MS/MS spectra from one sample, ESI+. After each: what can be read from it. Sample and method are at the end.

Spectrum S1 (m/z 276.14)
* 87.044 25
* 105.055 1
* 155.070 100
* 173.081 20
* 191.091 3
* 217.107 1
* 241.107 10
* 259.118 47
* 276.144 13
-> No confident formula. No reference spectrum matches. Retention 411 s.

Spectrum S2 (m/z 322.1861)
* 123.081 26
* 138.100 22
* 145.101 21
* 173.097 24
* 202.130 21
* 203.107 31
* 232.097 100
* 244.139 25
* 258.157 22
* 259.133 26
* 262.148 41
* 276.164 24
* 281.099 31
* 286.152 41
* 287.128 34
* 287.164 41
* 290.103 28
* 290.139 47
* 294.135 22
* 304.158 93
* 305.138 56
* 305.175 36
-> No confident formula. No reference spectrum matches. Retention 412 s.

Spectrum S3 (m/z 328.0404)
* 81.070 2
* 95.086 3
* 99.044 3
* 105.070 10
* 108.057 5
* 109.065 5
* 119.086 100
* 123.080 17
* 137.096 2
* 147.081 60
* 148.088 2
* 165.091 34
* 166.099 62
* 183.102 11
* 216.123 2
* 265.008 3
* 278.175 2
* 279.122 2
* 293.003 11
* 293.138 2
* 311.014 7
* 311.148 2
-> Low-mass fragments fit 123.080 C8H11O+, 119.086 C9H11+, 105.070 C8H9+. No confident formula. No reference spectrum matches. Retention 414 s.

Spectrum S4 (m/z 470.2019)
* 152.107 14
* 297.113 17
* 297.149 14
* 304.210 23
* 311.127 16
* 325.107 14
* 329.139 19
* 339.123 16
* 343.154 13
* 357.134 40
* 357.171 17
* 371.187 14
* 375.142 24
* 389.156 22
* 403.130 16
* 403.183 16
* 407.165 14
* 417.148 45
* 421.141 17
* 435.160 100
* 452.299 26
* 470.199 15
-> Low-mass fragments fit 152.107 C9H14NO+. No confident formula. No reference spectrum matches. Retention 414 s.

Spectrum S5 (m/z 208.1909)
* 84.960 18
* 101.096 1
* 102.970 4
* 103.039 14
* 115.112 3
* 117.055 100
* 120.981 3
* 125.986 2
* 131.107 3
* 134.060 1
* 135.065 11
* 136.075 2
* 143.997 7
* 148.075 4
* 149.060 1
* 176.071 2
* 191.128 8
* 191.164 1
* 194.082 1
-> No confident formula. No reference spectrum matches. Retention 415 s.

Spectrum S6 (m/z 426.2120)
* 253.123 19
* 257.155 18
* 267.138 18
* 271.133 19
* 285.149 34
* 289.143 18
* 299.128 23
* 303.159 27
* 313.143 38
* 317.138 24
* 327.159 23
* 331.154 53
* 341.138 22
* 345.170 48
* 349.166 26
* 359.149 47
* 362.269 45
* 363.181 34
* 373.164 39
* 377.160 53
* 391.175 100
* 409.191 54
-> No confident formula. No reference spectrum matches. Retention 416 s.

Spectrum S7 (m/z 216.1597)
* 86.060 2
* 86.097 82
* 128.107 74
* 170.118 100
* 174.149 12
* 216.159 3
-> Low-mass fragments fit 174.149 C9H20NO2+, 170.118 C9H16NO2+, 128.107 C7H14NO+, 86.097 C5H12N+. No confident formula. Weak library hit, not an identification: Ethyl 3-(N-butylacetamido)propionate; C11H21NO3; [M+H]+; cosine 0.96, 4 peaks. Retention 416 s.

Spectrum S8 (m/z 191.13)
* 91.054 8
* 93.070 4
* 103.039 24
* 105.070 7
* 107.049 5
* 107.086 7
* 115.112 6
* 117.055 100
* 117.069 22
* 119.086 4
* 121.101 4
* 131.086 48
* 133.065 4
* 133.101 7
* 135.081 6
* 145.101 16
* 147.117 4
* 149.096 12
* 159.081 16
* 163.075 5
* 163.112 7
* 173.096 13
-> Low-mass fragments fit 163.112 C11H15O+, 149.096 C10H13O+, 145.101 C11H13+, 135.081 C9H11O+, 133.101 C10H13+, 131.086 C10H11+, 115.112 C7H15O+. No confident formula. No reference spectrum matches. Retention 417 s.

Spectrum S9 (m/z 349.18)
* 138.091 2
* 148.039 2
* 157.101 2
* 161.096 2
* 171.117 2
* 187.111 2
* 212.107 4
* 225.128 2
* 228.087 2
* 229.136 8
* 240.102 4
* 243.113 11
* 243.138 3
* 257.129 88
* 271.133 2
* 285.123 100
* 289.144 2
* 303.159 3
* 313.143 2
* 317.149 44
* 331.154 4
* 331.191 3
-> Reads as metal adduct ion. (p = 0.55). Retention 417 s.

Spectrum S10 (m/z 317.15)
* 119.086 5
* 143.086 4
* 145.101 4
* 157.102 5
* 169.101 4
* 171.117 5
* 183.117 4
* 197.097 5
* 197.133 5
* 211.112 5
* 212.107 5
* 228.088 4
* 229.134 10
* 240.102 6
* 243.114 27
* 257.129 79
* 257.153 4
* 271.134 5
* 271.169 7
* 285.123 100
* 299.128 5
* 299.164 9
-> Low-mass fragments fit 157.102 C12H13+, 119.086 C9H11+. No confident formula. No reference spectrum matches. Retention 417 s.

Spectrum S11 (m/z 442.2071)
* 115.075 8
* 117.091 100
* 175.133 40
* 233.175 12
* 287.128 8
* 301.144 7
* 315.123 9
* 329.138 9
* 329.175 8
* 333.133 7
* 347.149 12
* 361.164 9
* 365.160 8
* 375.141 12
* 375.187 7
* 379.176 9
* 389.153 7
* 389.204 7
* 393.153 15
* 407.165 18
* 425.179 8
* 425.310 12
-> Low-mass fragments fit 117.091 C6H13O2+, 115.075 C6H11O2+. No confident formula. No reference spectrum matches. Retention 418 s.

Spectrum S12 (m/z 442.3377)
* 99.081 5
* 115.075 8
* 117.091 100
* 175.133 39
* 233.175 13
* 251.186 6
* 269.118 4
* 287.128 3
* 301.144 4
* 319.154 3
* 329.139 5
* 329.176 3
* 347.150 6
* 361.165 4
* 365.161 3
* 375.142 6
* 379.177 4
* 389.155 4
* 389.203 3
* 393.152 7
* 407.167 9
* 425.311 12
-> Low-mass fragments fit 117.091 C6H13O2+, 115.075 C6H11O2+. No confident formula. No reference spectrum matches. Retention 421 s.

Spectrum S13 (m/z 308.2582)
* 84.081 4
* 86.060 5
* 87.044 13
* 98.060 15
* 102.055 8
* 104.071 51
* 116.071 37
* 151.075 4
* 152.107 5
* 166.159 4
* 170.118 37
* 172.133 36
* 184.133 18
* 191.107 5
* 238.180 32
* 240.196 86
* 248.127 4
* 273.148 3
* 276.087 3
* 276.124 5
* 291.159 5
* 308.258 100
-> Low-mass fragments fit 172.133 C9H18NO2+, 170.118 C9H16NO2+, 116.071 C5H10NO2+, 104.071 C4H10NO2+, 102.055 C4H8NO2+, 98.060 C5H8NO+, 87.044 C4H7O2+, 86.060 C4H8NO+. No confident formula. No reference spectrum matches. Retention 422 s.

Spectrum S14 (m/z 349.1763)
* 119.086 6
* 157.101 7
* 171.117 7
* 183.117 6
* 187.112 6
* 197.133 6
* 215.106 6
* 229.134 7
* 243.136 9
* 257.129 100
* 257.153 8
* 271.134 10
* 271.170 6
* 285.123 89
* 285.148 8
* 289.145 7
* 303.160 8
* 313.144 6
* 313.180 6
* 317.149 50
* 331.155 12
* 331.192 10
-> Low-mass fragments fit 171.117 C13H15+, 157.101 C12H13+, 119.086 C9H11+. No confident formula. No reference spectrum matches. Retention 423 s.

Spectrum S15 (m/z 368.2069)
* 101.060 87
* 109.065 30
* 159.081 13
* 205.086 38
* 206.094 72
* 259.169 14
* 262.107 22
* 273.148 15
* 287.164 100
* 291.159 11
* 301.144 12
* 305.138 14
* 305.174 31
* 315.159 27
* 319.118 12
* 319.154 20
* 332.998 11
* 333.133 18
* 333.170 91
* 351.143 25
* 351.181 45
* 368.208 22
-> Low-mass fragments fit 109.065 C7H9O+, 101.060 C5H9O2+. No confident formula. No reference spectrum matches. Retention 423 s.

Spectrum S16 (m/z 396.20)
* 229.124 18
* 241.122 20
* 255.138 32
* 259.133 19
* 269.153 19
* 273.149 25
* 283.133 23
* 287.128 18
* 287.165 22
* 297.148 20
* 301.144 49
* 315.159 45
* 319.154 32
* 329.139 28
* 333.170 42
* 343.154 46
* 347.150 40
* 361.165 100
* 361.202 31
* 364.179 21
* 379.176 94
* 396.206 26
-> No confident formula. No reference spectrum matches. Retention 424 s.

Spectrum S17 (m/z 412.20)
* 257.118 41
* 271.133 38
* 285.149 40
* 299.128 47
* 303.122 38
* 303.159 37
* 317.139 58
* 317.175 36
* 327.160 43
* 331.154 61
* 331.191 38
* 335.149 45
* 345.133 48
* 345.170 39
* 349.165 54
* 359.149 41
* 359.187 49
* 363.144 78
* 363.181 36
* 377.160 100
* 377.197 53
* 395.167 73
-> No confident formula. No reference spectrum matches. Retention 424 s.

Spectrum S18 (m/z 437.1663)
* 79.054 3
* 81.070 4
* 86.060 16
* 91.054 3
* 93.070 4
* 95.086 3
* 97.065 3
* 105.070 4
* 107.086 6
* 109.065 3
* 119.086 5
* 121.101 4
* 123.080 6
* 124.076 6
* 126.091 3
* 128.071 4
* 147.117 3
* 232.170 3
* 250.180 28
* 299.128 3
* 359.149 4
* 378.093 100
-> Low-mass fragments fit 124.076 C7H10NO+, 123.080 C8H11O+, 107.086 C8H11+, 86.060 C4H8NO+. No confident formula. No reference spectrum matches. Retention 424 s.

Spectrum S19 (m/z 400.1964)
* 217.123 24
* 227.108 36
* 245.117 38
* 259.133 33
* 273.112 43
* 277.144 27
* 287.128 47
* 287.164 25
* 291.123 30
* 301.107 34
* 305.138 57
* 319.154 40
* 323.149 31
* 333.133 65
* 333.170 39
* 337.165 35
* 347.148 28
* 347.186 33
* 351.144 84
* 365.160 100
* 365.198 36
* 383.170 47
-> No confident formula. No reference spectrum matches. Retention 426 s.

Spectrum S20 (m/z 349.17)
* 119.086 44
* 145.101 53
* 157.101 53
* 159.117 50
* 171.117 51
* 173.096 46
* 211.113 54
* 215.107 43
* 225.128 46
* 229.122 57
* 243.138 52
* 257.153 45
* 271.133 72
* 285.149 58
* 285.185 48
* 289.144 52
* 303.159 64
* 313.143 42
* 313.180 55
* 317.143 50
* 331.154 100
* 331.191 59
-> Probably not a sample metabolite as such: calcium adduct ion, CaC15H32NO3Cl+. (p = 0.51). Retention 427 s.

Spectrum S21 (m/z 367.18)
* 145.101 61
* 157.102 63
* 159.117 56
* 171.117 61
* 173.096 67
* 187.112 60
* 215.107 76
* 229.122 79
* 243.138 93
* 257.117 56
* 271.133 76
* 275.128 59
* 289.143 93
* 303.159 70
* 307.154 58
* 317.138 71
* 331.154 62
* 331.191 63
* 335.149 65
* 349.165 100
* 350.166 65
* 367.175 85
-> Probably not a sample metabolite as such: calcium adduct ion, CaC18H31O5+. (p = 0.52). Retention 427 s.

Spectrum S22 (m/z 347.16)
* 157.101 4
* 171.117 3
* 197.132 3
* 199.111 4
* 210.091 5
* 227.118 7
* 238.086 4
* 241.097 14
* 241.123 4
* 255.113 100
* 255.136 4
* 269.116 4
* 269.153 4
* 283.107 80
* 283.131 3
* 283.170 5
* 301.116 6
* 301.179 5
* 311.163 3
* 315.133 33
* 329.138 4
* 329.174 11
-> No confident formula. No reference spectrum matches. Retention 431 s.

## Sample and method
Source given for the study: environmental samples
MS platform: Q Exactive
Study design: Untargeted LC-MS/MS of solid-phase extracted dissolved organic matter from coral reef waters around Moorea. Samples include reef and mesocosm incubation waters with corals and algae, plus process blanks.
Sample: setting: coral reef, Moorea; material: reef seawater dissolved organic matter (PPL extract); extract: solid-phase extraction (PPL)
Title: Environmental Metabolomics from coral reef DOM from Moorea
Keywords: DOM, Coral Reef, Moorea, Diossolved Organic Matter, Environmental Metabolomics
